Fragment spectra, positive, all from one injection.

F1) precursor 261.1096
++++ (60-100%) | 261.1102 [C13H18NaO4+ (precursor)]
+++ (25-60%) | 215.1430
++ (5-25%) | 119.0856 [C9H11+],131.0856 [C10H11+],145.1013 [C11H13+],157.1011 [C12H13+],159.0807 [C11H11O+],159.1175 [C12H15+],171.1161,173.0961 [C12H13O+ (CH5NaO3 lost)],173.1323,187.1122 [C13H15O+ (H3NaO3 lost)],187.1480,201.0913 [C13H13O2+ (H5NaO2 lost)],201.1273,215.1072,243.1024,243.1378
Annotation: Best ion formula, uncertain: C13H18NaO4+. Estimated probability 0.65. Eluted at 402 s.

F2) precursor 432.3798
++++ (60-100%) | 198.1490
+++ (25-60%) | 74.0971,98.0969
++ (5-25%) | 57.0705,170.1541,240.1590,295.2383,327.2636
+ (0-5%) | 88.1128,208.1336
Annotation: Ranked ion formulas (unconfirmed): C23H50N3O4+ (score 0.83, explains 84%). The first would be C23H49N3O4 as [M+H]+. If C23H50N3O4+: fragment formulas: 208.1336 C12H18NO2+, 198.1490 C11H20NO2+, 170.1541 C10H20NO+, 98.0969 C6H12N+, 74.0971 C4H12N+, 57.0705 C4H9+. Eluted at 404 s.

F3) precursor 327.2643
++++ (60-100%) | 98.0968 [C6H12N+],170.1539 [C10H20NO+],198.1488 [C11H20NO2+]
++ (5-25%) | 71.0862 [C5H11+],81.0705 [C6H9+],85.0653 [C5H9O+],88.1126 [C5H14N+],110.0603 [C6H8NO+],208.1335,212.1642 [C12H22NO2+],240.1595 [C13H22NO3+ (C5H13N lost)]
+ (0-5%) | 111.0444 [C6H7O2+],116.1069,128.0707 [C6H10NO2+],180.1385 [C11H18NO+],225.1596,281.1526
Annotation: Likely formula C18H34N2O3 ([M+H]+, ion C18H35N2O3+). Estimated probability 0.88. Eluted at 404 s.

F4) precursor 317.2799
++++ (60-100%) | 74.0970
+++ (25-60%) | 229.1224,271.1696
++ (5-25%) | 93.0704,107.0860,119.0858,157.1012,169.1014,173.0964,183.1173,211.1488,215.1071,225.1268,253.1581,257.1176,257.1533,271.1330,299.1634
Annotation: Fragments with one fitting formula: 107.0860 C8H11+, 93.0704 C7H9+, 74.0970 C4H12N+. Eluted at 408 s.

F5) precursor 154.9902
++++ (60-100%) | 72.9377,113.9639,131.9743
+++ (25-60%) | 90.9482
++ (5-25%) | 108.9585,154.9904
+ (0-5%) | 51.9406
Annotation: Reads as inorganic or metal-containing ion. Estimated probability 0.80. Eluted at 408 s.

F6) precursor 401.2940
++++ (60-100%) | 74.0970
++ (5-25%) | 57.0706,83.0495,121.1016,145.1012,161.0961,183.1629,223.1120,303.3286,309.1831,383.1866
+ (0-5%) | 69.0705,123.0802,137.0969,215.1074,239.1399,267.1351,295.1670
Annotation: Fragments with one fitting formula: 145.1012 C11H13+, 121.1016 C9H13+, 83.0495 C5H7O+, 74.0970 C4H12N+. Eluted at 411 s.

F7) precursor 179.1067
++++ (60-100%) | 179.1065 [C11H15O2+ (precursor)]
+++ (25-60%) | 133.1014 [C10H13+ (CH2O2 lost)],155.9746,161.0961 [C11H13O+ (H2O lost)]
++ (5-25%) | 91.0546 [C7H7+ (C4H8O2 lost)],93.0704 [C7H9+ (C4H6O2 lost)],96.9380,105.0703 [C8H9+ (C3H6O2 lost)],107.0857 [C8H11+ (C3H4O2 lost)],109.0652 [C7H9O+ (C4H6O lost)],119.0858 [C9H11+ (C2H4O2 lost)],121.0646 [C8H9O+ (C3H6O lost)],128.9509,137.0595 [C8H9O2+ (C3H6 lost)],137.0964 [C9H13O+ (C2H2O lost)],137.9227,155.9335,164.0834 [C10H12O2+•]
Annotation: Likely formula C11H14O2 ([M+H]+, ion C11H15O2+). Estimated probability 0.77. Eluted at 413 s.

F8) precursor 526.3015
++++ (60-100%) | 74.0970 [C4H12N+]
++ (5-25%) | 57.0706 [C4H9+]
+ (0-5%) | 303.3212
Annotation: Best ion formula, uncertain: C27H44NO9+. This ion alone may not settle the call. Estimated probability 0.84. Eluted at 413 s.

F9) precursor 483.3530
++++ (60-100%) | 59.0498 [C3H7O+]
++ (5-25%) | 57.0342 [C3H5O+],74.0970,117.0913 [C6H13O2+]
+ (0-5%) | 57.0705,75.1003
Annotation: [M+H]+ of C24H50O9; probably PPG (8), CC(O)COC(C)COC(C)COC(C)COC(C)COC(C)COC(C)COC(C)CO or a near isomer. Class: Organooxygen compounds. Estimated probability 0.78. Eluted at 414 s.
Structure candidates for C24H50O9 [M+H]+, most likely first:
  PPG (8), CC(O)COC(C)COC(C)COC(C)COC(C)COC(C)COC(C)COC(C)CO: 43%
  CC(O)COC(C)COC(C)COC(C)COCC(C)OCC(C)OCC(C)OCC(C)O: 6%
  other: 51%

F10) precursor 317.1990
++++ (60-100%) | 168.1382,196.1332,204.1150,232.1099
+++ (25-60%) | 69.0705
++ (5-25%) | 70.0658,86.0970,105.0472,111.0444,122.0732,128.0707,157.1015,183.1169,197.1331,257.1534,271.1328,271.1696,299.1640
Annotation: Likely calcium adduct ion: CaC13H31N3O3+. Estimated probability 0.51. Eluted at 414 s.

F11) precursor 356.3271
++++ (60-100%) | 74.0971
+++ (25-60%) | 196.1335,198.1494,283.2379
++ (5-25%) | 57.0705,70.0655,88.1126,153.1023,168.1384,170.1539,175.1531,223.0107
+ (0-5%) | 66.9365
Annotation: Ranked ion formulas (unconfirmed): C20H42N3O2+ (score 0.80, explains 73%). The first would be C20H41N3O2 as [M+H]+. If C20H42N3O2+: fragment formulas: 283.2379 C16H31N2O2+, 198.1494 C11H20NO2+, 170.1539 C10H20NO+, 168.1384 C10H18NO+, 153.1023 C8H13N2O+, 88.1126 C5H14N+, 74.0971 C4H12N+, 70.0655 C4H8N+, 57.0705 C4H9+. Eluted at 415 s.

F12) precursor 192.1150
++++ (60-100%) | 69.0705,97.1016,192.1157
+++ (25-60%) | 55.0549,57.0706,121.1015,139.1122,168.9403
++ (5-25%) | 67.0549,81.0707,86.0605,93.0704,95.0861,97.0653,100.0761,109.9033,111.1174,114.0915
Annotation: Fragments with one fitting formula: 139.1122 C9H15O+, 121.1015 C9H13+, 114.0915 C6H12NO+, 111.1174 C8H15+, 100.0761 C5H10NO+, 97.1016 C7H13+, 97.0653 C6H9O+, 95.0861 C7H11+, 93.0704 C7H9+, 86.0605 C4H8NO+, 69.0705 C5H9+, 67.0549 C5H7+, 57.0706 C4H9+, 55.0549 C4H7+. Eluted at 415 s.

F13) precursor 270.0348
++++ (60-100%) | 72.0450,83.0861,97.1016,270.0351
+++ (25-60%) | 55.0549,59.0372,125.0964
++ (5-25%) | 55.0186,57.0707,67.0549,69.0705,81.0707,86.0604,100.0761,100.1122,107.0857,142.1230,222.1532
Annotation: Fragments with one fitting formula: 72.0450 C3H6NO+, 69.0705 C5H9+, 67.0549 C5H7+, 55.0549 C4H7+. Eluted at 418 s.

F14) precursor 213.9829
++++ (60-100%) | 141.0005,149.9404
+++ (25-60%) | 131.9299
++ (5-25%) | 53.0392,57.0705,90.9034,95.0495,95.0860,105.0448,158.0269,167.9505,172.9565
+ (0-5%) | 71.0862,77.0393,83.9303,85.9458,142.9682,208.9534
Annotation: Reads as inorganic or metal-containing ion. This scan alone may not settle the call. Estimated probability 0.78. Eluted at 418 s.

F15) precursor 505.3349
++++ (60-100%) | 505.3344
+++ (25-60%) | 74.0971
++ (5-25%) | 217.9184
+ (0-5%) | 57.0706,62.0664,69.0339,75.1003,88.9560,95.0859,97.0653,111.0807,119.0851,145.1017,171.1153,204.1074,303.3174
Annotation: Ion formula C24H50NaO9+; adduct and structure open. This ion alone may not settle the call. Eluted at 420 s.

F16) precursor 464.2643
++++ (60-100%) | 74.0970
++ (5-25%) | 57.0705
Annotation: Fragments with one fitting formula: 74.0970 C4H12N+, 57.0705 C4H9+. Ranked ion formulas (unconfirmed): C25H38NO7+ (score 0.70, explains 72%). Eluted at 420 s.

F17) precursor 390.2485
++++ (60-100%) | 74.0970 [C4H12N+]
++ (5-25%) | 57.0706 [C4H9+]
Annotation: Best ion formula, uncertain: C19H36NO7+. Estimated probability 0.82. Eluted at 421 s.

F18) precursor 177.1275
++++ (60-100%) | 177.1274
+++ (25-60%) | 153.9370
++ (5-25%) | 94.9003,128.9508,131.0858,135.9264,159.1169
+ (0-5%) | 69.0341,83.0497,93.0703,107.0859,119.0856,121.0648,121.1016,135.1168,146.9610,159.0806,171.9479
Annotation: Likely formula C12H16O ([M+H]+, ion C12H17O+). Eluted at 426 s.

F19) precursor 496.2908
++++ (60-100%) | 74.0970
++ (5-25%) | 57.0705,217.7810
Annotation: Fragments with one fitting formula: 74.0970 C4H12N+, 57.0705 C4H9+. Ranked ion formulas (unconfirmed): C26H42NO8+ (score 0.50, explains 62%). Eluted at 427 s.

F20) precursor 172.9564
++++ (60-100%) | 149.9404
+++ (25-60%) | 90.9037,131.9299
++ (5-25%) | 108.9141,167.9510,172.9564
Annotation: Reads as inorganic or metal-containing ion. Estimated probability 0.80. Eluted at 429 s.

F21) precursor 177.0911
++++ (60-100%) | 159.0804 [C11H11O+ (H2O lost)]
+++ (25-60%) | 153.9368,177.0911 [C11H13O2+ (precursor)]
++ (5-25%) | 94.8999,128.9508,131.0857 [C10H11+ (CH2O2 lost)],135.9265,146.9613,171.9470
+ (0-5%) | 55.9350,93.0702,118.9672,121.1015,149.0961 [C10H13O+ (CO lost)],159.1171
Annotation: Likely formula C11H12O2 ([M+H]+, ion C11H13O2+). Estimated probability 0.85. Eluted at 429 s.

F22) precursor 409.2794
++++ (60-100%) | 101.0602 [C5H9O2+]
+++ (25-60%) | 74.0971
++ (5-25%) | 59.0499 [C3H7O+]
+ (0-5%) | 57.0706 [C4H9+],75.1001,93.0701 [C7H9+],95.0858,107.0857,119.0853
Annotation: Best ion formula, uncertain: C20H41O8+. Estimated probability 0.73. Eluted at 429 s.

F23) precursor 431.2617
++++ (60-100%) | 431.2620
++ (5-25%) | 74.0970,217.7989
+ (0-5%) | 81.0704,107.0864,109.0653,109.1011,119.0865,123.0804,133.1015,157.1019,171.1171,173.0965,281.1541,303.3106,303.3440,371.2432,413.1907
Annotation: Best ion formula, uncertain: C20H40NaO8+. This ion alone may not settle the call. Eluted at 430 s.

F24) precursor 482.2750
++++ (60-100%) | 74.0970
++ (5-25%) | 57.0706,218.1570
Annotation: Fragments with one fitting formula: 74.0970 C4H12N+, 57.0706 C4H9+. Eluted at 433 s.

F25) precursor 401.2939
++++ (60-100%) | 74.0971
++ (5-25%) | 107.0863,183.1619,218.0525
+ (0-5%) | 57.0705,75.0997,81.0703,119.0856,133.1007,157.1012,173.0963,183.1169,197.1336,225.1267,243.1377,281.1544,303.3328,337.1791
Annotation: Fragments with one fitting formula: 107.0863 C8H11+, 74.0971 C4H12N+. Eluted at 435 s.

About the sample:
Source given for the study: environmental samples
Instrument: Q Exactive
Preparation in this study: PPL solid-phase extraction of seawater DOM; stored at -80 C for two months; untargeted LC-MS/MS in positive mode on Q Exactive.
Method: LC-MS/MS positive mode, Q Exactive
Setting: shipboard incubation experiment
Material: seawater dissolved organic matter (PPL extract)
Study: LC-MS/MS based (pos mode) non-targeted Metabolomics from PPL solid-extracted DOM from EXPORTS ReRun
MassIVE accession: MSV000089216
